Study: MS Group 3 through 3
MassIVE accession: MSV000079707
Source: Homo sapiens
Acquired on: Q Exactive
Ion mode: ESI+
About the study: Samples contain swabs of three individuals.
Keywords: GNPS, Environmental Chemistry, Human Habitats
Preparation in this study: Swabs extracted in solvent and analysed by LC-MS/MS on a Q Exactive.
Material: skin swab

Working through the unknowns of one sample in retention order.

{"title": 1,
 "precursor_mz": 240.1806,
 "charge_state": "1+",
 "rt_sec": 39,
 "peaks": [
  {"mz": 89.0602, "intensity": 44, "ann": "C4H9O2+"},
  {"mz": 90.0637, "intensity": 2},
  {"mz": 107.0718, "intensity": 6},
  {"mz": 128.0319, "intensity": 6},
  {"mz": 133.0860, "intensity": 30},
  {"mz": 134.0909, "intensity": 2},
  {"mz": 151.0965, "intensity": 5, "ann": "C6H15O4+ (piece *OCCOCCOCCO)"},
  {"mz": 177.1123, "intensity": 7, "ann": "C8H17O4+"},
  {"mz": 195.1227, "intensity": 100, "ann": "C8H19O5+"},
  {"mz": 196.1292, "intensity": 11},
  {"mz": 223.1150, "intensity": 2},
  {"mz": 240.1830, "intensity": 2, "ann": "precursor"}
]}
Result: Likely 3,6,9,12-Tetraoxatetradecan-1-ol, CCOCCOCCOCCOCCO (C10H22O5, [M+NH4]+). Likely class: Organooxygen compounds.
Ranked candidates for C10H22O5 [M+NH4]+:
  3,6,9,12-Tetraoxatetradecan-1-ol, CCOCCOCCOCCOCCO (0.72)
  something else (0.28)

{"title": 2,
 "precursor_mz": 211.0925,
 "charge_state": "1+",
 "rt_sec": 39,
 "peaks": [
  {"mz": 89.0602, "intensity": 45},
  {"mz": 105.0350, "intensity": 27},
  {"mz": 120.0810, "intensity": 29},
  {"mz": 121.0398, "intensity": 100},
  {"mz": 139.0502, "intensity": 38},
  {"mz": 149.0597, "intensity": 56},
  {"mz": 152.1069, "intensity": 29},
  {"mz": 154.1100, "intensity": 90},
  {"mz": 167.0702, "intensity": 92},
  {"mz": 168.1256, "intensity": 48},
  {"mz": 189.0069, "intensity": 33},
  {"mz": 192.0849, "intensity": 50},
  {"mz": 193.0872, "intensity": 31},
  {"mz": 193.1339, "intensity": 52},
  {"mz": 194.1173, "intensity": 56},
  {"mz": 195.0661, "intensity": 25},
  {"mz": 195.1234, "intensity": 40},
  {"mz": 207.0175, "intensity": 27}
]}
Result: No formula scored well. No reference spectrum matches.

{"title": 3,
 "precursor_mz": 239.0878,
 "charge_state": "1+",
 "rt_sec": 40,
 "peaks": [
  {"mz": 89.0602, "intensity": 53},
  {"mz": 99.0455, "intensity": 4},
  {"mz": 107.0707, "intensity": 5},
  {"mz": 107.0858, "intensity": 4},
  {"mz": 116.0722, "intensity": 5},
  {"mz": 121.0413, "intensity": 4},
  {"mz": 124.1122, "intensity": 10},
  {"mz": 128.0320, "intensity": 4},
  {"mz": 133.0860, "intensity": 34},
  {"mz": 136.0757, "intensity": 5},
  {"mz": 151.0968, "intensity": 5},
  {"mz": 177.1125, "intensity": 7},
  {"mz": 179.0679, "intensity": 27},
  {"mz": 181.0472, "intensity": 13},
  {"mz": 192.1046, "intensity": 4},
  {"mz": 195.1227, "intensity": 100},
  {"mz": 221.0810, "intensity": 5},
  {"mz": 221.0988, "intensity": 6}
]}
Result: Neutral losses: C2H4O2 to 179.0679. Small ions: 107.0707 C4H11O3+, 89.0602 C4H9O2+. No formula scored well. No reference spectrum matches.

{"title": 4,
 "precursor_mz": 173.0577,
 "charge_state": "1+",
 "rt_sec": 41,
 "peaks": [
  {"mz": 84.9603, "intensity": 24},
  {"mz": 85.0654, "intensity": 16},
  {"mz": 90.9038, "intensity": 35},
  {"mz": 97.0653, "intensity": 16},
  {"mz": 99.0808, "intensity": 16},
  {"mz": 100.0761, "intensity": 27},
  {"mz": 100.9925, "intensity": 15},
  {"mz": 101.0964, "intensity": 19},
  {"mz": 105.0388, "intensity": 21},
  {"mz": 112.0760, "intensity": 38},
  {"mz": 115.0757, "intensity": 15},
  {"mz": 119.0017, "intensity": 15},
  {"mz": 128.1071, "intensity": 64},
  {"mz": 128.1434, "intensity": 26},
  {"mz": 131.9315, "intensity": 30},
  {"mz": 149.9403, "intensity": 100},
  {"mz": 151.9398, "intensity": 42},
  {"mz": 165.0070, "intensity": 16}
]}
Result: Small ions: 97.0653 C6H9O+, 85.0654 C5H9O+. No formula scored well. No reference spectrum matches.

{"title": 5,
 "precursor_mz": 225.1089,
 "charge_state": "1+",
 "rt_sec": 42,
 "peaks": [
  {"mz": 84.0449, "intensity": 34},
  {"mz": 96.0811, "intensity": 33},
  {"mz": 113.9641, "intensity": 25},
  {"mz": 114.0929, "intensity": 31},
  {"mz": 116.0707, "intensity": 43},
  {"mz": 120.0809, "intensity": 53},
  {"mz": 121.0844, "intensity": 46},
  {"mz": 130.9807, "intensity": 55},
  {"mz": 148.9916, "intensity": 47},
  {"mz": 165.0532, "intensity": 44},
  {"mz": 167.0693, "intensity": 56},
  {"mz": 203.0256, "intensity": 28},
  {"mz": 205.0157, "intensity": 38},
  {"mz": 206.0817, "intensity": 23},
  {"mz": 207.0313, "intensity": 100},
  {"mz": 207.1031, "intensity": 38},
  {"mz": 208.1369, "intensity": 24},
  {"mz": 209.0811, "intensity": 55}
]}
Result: Small ions: 116.0707 C5H10NO2+. No formula scored well. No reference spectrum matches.

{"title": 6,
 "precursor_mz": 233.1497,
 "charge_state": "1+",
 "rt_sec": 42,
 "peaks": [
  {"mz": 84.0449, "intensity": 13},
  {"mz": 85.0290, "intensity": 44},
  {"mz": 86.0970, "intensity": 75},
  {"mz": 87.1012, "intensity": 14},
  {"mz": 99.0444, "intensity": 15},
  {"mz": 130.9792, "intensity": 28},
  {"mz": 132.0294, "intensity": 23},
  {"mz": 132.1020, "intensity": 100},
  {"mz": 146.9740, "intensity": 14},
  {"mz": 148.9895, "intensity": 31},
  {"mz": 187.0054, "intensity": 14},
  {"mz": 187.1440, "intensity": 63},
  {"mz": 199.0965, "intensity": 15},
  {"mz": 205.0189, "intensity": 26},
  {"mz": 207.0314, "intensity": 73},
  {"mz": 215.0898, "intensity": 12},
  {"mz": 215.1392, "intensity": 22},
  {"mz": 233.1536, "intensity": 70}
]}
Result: Neutral losses: H2O to 215.1392, CH2O2 to 187.1440. Small ions: 99.0444 C5H7O2+, 86.0970 C5H12N+, 85.0290 C4H5O2+, 84.0449 C4H6NO+. No formula scored well. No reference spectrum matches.

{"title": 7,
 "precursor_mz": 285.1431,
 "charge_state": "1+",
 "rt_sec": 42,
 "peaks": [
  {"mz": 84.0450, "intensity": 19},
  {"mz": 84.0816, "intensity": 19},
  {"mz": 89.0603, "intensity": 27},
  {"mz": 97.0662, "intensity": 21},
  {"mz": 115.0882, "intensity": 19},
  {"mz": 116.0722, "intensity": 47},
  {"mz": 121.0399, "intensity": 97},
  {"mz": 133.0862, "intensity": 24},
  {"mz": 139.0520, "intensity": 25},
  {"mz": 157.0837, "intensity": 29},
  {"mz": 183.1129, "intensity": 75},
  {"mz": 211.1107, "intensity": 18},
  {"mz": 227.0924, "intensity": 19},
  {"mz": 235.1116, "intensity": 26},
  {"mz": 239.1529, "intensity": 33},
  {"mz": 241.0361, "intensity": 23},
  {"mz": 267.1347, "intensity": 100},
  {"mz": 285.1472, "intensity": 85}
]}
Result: Small ions: 133.0862 C6H13O3+, 89.0603 C4H9O2+, 84.0816 C5H10N+, 84.0450 C4H6NO+. Ranked ion formulas (unconfirmed): C13H21N2O5+ (53% of fragment height). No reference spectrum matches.

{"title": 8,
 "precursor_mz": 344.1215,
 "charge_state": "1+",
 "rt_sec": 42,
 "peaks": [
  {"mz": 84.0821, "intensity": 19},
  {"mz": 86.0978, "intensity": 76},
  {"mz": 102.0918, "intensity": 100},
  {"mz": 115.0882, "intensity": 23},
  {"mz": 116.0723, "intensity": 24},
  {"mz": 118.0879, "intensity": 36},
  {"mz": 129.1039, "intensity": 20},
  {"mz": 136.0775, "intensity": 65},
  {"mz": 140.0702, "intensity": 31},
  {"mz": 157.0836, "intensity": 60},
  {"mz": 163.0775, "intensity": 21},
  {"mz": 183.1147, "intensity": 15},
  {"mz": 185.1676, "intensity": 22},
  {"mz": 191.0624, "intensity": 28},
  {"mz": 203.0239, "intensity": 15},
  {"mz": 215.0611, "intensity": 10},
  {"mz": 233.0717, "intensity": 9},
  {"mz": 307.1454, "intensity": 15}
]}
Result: Small ions: 102.0918 C5H12NO+. No formula scored well. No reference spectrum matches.

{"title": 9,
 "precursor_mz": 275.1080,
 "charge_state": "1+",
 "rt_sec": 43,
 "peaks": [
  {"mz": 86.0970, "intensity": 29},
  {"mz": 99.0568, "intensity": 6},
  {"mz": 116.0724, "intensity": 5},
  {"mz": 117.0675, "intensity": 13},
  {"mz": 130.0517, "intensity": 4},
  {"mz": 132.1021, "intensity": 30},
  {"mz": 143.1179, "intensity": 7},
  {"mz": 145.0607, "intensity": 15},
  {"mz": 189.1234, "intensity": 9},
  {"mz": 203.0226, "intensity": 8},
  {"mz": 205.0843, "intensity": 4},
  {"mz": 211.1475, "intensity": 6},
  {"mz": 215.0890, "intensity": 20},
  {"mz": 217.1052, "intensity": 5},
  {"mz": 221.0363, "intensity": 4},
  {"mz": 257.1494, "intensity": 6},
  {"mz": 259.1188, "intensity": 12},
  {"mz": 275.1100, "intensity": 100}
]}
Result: Small ions: 132.1021 C6H14NO2+, 86.0970 C5H12N+. No formula scored well. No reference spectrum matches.

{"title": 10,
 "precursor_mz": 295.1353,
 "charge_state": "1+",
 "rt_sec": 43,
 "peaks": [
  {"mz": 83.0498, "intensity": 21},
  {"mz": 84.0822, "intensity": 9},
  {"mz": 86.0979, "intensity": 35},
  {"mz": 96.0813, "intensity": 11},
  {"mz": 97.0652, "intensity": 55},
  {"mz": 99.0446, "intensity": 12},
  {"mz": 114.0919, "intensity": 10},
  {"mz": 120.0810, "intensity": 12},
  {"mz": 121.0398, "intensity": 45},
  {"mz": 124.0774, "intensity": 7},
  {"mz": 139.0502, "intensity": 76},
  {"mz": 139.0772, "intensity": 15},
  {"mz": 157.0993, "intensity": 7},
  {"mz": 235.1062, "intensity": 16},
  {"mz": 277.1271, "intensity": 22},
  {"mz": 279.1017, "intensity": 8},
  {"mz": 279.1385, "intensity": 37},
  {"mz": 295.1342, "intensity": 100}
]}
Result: Small ions: 99.0446 C5H7O2+, 97.0652 C6H9O+, 83.0498 C5H7O+. No formula scored well. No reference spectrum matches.

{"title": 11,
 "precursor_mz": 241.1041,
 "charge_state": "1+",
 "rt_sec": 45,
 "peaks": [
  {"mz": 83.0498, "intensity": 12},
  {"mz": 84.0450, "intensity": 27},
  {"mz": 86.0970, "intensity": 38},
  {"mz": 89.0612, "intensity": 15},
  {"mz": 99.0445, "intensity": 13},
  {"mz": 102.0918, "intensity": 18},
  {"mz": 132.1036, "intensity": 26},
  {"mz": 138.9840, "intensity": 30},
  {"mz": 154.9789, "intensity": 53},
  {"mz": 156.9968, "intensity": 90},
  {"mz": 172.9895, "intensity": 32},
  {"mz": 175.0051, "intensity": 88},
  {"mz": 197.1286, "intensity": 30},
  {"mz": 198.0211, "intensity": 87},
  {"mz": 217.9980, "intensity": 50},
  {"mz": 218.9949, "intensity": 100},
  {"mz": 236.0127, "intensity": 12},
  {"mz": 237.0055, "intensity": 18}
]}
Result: Small ions: 99.0445 C5H7O2+, 83.0498 C5H7O+. No formula scored well. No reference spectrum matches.

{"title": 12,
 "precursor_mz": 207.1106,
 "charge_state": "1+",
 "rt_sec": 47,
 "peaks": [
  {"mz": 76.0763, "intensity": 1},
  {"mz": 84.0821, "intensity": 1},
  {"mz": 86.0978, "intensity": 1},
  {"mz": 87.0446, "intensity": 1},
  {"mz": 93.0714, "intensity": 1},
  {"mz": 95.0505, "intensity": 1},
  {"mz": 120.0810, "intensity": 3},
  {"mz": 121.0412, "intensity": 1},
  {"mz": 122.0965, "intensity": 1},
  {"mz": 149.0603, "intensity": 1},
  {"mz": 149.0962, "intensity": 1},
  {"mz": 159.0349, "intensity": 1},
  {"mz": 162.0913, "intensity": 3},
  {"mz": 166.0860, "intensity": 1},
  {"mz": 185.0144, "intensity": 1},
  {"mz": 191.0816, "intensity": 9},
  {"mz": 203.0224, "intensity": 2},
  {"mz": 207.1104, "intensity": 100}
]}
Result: Best ion formula, uncertain: C9H16N2NaO2+. This ion alone may not settle the call.

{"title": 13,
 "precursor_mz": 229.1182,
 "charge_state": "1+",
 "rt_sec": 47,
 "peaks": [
  {"mz": 84.0449, "intensity": 48, "ann": "C4H6NO+"},
  {"mz": 86.0970, "intensity": 100, "ann": "C5H12N+"},
  {"mz": 115.0869, "intensity": 17, "ann": "C5H11N2O+"},
  {"mz": 116.0708, "intensity": 49, "ann": "C5H10NO2+"},
  {"mz": 118.0864, "intensity": 46, "ann": "C5H12NO2+"},
  {"mz": 125.1073, "intensity": 8},
  {"mz": 126.0914, "intensity": 15, "ann": "C7H12NO+"},
  {"mz": 130.1227, "intensity": 8, "ann": "C7H16NO+"},
  {"mz": 138.0913, "intensity": 6, "ann": "C8H12NO+"},
  {"mz": 151.0753, "intensity": 11, "ann": "C9H11O2+"},
  {"mz": 167.0702, "intensity": 13, "ann": "C9H11O3+"},
  {"mz": 169.0858, "intensity": 19, "ann": "C9H13O3+"},
  {"mz": 183.1128, "intensity": 71, "ann": "C9H15N2O2+"},
  {"mz": 184.1163, "intensity": 9},
  {"mz": 185.1285, "intensity": 21, "ann": "C9H17N2O2+"},
  {"mz": 203.0224, "intensity": 5},
  {"mz": 211.1084, "intensity": 6, "ann": "C10H15N2O3+"},
  {"mz": 229.1181, "intensity": 10, "ann": "precursor"}
]}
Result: Tentatively Pyroglutamylvaline, CC(C)C(NC(=O)C1CCC(=O)N1)C(=O)O or a related isomer (C10H16N2O4, [M+H]+). Likely class: Carboxylic acids and derivatives.
Ranked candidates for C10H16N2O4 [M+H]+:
  Pyroglutamylvaline, CC(C)C(NC(=O)C1CCC(=O)N1)C(=O)O (0.58)
  3-(3,6-dioxo-5-propan-2-ylpiperazin-2-yl)propanoic acid, CC(C)C1NC(=O)C(CCC(=O)O)NC1=O (0.04)
  something else (0.38)

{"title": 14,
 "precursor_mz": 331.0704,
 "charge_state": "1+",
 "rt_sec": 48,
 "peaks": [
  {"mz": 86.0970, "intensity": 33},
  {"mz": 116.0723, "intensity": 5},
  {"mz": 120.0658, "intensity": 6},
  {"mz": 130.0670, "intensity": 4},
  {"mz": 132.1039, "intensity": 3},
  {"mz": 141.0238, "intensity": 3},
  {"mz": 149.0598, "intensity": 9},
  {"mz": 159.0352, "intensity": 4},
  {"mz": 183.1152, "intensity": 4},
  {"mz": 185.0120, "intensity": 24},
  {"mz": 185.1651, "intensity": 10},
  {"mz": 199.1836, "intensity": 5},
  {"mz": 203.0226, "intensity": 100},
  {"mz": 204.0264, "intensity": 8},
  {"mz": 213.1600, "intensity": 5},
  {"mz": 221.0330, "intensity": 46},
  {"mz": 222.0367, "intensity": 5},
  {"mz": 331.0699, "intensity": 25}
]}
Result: Neutral losses: C6H10O4 to 185.0120. Small ions: 120.0658 C4H10NO3+, 86.0970 C5H12N+. Ranked ion formulas (unconfirmed): C11H15N4O6S+ (63% of fragment height). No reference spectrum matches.

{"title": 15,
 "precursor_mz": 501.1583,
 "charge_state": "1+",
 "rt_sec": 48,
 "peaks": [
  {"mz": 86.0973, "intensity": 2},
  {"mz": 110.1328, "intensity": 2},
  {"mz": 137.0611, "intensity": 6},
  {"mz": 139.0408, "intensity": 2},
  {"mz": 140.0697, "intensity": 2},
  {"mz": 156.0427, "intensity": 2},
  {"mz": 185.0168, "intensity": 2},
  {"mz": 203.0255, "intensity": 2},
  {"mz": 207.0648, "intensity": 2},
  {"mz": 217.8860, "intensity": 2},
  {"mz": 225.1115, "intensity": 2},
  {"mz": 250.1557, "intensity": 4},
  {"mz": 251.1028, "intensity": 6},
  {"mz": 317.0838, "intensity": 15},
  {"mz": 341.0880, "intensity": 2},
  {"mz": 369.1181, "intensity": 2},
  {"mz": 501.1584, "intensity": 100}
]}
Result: Neutral losses: C5H8O4 to 369.1181. Small ions: 86.0973 C5H12N+. No formula scored well. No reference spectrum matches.
